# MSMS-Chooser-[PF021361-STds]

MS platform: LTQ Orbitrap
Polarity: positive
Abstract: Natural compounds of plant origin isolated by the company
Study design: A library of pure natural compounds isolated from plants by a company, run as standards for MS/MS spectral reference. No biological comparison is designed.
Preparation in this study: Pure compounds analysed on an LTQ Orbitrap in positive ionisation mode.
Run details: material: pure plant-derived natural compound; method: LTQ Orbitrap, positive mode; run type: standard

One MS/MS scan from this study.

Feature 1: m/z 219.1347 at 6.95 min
{"peak_mz": [219.1350, 150.9506, 136.0866, 196.9560, 110.0710, 178.1082, 137.0820, 134.9558, 177.1127, 152.9662], "RelativeIntensity": [100, 73, 70, 65, 53, 53, 51, 48, 44, 42], "label": ["C10H15N6+ precursor", "", "C7H10N3+ (loss of C3H5N3)", "", "C5H8N3+ (loss of C5H7N3)", "C8H12N5+ (loss of C2H3N)", "C6H9N4+ (loss of C4H6N2)", "", "", ""]}
Ion formula probably C10H15N6+. Confidence 0.56.
